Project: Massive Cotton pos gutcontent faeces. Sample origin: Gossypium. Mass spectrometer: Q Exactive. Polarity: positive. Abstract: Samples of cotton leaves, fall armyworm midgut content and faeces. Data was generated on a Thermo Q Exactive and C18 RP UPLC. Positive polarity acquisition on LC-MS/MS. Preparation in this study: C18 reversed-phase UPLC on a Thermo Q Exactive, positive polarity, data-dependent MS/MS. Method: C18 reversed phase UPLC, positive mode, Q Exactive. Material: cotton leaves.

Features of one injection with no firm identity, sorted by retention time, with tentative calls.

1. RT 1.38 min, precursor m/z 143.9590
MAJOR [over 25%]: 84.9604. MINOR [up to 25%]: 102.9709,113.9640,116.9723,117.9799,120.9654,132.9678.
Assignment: Likely inorganic or metal-containing ion.

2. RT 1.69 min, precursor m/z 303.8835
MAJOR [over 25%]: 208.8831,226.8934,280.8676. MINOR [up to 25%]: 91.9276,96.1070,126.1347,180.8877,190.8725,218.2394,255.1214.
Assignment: Likely inorganic or metal-containing ion.

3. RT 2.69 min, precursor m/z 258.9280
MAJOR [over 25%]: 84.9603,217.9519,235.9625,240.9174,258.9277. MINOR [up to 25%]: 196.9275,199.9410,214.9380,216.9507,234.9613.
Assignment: Likely inorganic or metal-containing ion.

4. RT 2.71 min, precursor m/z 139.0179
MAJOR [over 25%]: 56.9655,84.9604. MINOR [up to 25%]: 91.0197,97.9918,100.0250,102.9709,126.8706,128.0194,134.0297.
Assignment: Likely inorganic or metal-containing ion.

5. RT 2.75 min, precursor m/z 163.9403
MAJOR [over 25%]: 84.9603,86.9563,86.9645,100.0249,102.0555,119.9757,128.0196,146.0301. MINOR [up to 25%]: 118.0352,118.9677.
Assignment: Likely inorganic or metal-containing ion.

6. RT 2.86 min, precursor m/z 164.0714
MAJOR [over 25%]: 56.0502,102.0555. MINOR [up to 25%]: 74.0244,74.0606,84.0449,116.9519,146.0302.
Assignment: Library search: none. No formula scored well. Fragments with one fitting formula: 56.0502 C3H6N+.

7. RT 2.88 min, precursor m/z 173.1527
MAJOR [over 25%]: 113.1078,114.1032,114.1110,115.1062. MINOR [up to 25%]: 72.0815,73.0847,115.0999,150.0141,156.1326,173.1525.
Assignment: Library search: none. No formula scored well. Fragments with one fitting formula: 114.1032 C5H12N3+, 113.1078 C6H13N2+.

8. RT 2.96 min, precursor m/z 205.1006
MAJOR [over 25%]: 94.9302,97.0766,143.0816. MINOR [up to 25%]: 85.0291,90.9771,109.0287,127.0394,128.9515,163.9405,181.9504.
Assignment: Composition C8H17N2O2S+; not identified further. Another ion of the same compound would help confirm this. Much of the strong signal is not assigned to this ion.

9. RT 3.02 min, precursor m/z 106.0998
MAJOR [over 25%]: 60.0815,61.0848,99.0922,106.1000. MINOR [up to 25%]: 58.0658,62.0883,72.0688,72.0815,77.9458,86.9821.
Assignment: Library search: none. No formula scored well. Fragments with one fitting formula: 60.0815 C3H10N+, 58.0658 C3H8N+.

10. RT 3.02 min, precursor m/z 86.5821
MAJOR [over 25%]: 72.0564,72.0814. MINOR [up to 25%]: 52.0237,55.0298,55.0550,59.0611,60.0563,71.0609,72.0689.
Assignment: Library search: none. No formula scored well.

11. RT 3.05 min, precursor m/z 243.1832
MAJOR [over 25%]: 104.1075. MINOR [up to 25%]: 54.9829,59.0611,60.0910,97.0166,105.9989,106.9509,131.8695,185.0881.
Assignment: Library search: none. No formula scored well. Fragments with one fitting formula: 104.1075 C5H14NO+, 59.0611 C2H7N2+. Commonly read as 104.1075 (choline), though other structures fit.

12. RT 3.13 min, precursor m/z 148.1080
MAJOR [over 25%]: 70.0658 [C4H8N+ loss of CH6N2O2],130.0978 [C5H12N3O+ loss of H2O],148.1079 [C5H14N3O2+ (precursor)]. MINOR [up to 25%]: 60.0563,64.0644,71.0498 [C4H7O+ loss of CH7N3O],72.0130,112.0875 [C5H10N3+ loss of 2 H2O].
Assignment: Likely 2-(4,4-dihydroxybutyl)guanidine, NC(N)=NCCCC(O)O (C5H13N3O2, [M+H]+).
Possible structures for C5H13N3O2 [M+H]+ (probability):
2-(4,4-dihydroxybutyl)guanidine, NC(N)=NCCCC(O)O: 71%
other: 29%

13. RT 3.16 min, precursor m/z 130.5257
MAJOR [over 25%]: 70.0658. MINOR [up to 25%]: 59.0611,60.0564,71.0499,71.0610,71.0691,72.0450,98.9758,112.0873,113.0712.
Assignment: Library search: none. No formula scored well.

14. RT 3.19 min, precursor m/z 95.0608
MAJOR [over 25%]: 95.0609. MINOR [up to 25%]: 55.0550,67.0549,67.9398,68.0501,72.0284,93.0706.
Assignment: Ion C5H7N2+, likely [M+H]+ of C5H6N2; structure open.

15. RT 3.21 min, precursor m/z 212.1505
MAJOR [over 25%]: 154.0977 [C7H12N3O+ loss of C2H6N2]. MINOR [up to 25%]: 59.0611 [C2H7N2+ loss of C7H11N3O],73.0292,85.0291,95.0610 [C5H7N2+ loss of C4H11N3O],113.1078 [C6H13N2+ loss of C3H5N3O],143.0191,153.0402,162.0450,183.0505.
Assignment: Ion formula probably C9H18N5O+.
Possible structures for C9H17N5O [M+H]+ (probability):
CC(CC(=N)N)NC(=O)C1CCC(N)=N1: 14%
other: 86%

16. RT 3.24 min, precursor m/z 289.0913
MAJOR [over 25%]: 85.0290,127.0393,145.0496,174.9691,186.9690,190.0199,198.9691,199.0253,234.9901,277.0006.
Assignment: Composition C12H17O8+; not identified further.

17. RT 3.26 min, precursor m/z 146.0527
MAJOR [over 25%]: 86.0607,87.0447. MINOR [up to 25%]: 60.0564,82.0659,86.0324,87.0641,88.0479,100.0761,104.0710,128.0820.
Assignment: Ion formula probably C6H9O4+. What was isolated is the M+1 isotope of that ion.

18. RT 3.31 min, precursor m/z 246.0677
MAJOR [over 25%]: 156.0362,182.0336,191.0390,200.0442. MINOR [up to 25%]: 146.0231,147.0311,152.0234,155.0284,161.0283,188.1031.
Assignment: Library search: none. No formula scored well.

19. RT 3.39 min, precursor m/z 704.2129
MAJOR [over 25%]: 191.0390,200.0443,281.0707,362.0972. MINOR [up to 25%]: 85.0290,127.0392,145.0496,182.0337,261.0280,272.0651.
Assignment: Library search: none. No formula scored well. Fragments with one fitting formula: 127.0392 C6H7O3+, 85.0290 C4H5O2+.

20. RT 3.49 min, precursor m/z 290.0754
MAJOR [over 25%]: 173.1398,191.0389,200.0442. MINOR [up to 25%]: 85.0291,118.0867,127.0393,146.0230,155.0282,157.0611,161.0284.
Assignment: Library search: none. No formula scored well. Fragments with one fitting formula: 157.0611 C6H9N2O3+, 127.0393 C6H7O3+, 85.0291 C4H5O2+.

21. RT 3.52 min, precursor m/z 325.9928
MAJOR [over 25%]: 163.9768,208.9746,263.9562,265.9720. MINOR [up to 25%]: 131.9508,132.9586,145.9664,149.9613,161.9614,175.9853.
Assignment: Likely inorganic or metal-containing ion.

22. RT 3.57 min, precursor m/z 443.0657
MAJOR [over 25%]: 143.0190 [C2H7O7+],233.0269 [C6H10NaO8+],275.0247 [C6H11O12+ loss of C6H9NaO4],407.0310,425.0398. MINOR [up to 25%]: 161.0296,187.0090 [C3H7O9+],203.0401 [C4H11O9+],293.0356 [C6H13O13+ loss of C6H7NaO3],319.0148 [C7H11O14+ loss of C5H9NaO2].
Assignment: Ion C12H20NaO16+, likely [2M+Na]+ of C6H10O8; structure open. Another ion of the same compound would help confirm this.

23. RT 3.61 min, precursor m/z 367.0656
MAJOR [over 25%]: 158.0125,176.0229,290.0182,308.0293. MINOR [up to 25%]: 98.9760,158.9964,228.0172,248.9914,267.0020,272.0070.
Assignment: Reads as calcium adduct ion (CaC10H19N2O10+).

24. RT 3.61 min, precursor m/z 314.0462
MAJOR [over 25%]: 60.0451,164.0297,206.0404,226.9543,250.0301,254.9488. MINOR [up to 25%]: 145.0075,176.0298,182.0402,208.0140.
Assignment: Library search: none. No formula scored well. Neutral losses: CH2O2 + H2O to 250.0301. Fragments with one fitting formula: 60.0451 C2H6NO+.

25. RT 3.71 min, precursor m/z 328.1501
MAJOR [over 25%]: 142.0864 [C7H12NO2+ loss of C7H10N2O4],212.1394 [C10H18N3O2+ loss of C4H4O4],256.1655,284.1608 [C13H22N3O4+ loss of CO2],328.1502 [C14H22N3O6+ (precursor)]. MINOR [up to 25%]: 70.0659 [C4H8N+],143.0815 [C6H11N2O2+ loss of C8H11NO4],183.1130 [C9H15N2O2+ loss of C5H7NO4],238.1188 [C11H16N3O3+ loss of C3H6O3],300.1556 [C13H22N3O5+ loss of CO].
Assignment: Ion C14H22N3O6+, likely [M+H]+ of C14H21N3O6; structure open.

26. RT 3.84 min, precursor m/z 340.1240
MAJOR [over 25%]: 85.0290 [C4H5O2+],157.0498 [C7H9O4+ loss of C5H13NO6],171.0653 [C8H11O4+ loss of C4H11NO6]. MINOR [up to 25%]: 71.0134 [C3H3O2+],83.0498 [C5H7O+],111.0444 [C6H7O2+],117.0184 [C4H5O4+],167.8366,175.0604 [C7H11O5+ loss of C5H11NO5],189.0759 [C8H13O5+ loss of C4H9NO5].
Assignment: Ion C12H22NO10+, likely [M+NH4]+ of C12H18O10; structure open.
Possible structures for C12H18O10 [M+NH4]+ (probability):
Lepidimoic acid, CC1OC(O)C(OC2OC(C(=O)O)=CC(O)C2O)C(O)C1O: 17%
CC(O)C(O)C(O)C(C=O)OC1OC(C(=O)O)=CC(O)C1O: 3%
other: 80%

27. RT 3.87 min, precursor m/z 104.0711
MAJOR [over 25%]: 58.0659 [C3H8N+ loss of CH2O2],60.0815 [C3H10N+ loss of CO2],62.0607 [C2H8NO+ loss of C2H2O],86.0607 [C4H8NO+ loss of H2O]. MINOR [up to 25%]: 94.9746,104.0711 [C4H10NO2+ (precursor)].
Assignment: Composition C4H10NO2+; not identified further. This scan alone may not settle the call.

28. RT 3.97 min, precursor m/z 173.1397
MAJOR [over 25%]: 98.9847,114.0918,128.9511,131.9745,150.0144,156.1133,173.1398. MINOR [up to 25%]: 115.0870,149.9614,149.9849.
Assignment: Composition C7H17N4O+; not identified further. This scan alone may not settle the call. Much of the strong signal is not assigned to this ion.

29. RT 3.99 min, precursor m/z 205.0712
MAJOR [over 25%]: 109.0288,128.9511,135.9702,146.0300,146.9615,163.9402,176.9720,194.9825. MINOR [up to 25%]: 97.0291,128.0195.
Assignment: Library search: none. No formula scored well. Fragments with one fitting formula: 97.0291 C5H5O2+.

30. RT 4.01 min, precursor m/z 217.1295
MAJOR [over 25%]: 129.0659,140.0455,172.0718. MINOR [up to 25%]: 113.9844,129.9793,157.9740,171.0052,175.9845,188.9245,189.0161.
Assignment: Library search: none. No formula scored well. Neutral losses: C2H7N to 172.0718. Fragments with one fitting formula: 172.0718 C6H10N3O3+, 129.0659 C5H9N2O2+.

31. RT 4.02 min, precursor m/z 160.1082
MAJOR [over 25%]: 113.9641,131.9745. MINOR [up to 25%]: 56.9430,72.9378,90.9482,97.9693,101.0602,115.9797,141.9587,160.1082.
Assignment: Likely inorganic or metal-containing ion.

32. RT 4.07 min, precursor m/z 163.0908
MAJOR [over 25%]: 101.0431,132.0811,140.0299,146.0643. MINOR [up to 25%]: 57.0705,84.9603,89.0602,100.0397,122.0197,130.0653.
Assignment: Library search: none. No formula scored well. Neutral losses: NH3 to 146.0643. Fragments with one fitting formula: 57.0705 C4H9+.

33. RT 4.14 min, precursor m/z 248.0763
MAJOR [over 25%]: 152.0344 [C7H6NO3+ loss of C2H8O4],212.0553 [C9H10NO5+ loss of 2 H2O],230.0661 [C9H12NO6+ loss of H2O],248.0762 [C9H14NO7+ (precursor)]. MINOR [up to 25%]: 142.0498 [C6H8NO3+ loss of C3H6O4],148.0185,150.0552 [C8H8NO2+ loss of CH6O5],154.0499 [C7H8NO3+ loss of C2H6O4],166.0290,170.0450 [C7H8NO4+ loss of C2H6O3].
Assignment: Ion C9H14NO7+, likely [M+H]+ of C9H13NO7; structure open.
Possible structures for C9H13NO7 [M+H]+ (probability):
CC(=O)NC1C2OCC(C(=O)O)(O2)C(O)C1O: 12%
3-acetamido-3,5-dideoxy-lyxo-hept-6-ulopyranosuronic acid, CC(=O)NC1C(O)CC(O)(C(=O)O)OC1C=O: 7%
other: 81%

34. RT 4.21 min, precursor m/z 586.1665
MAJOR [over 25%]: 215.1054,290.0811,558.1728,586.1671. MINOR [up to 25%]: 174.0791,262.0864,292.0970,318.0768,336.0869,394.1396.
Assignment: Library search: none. No formula scored well. Neutral losses: CO to 558.1728.
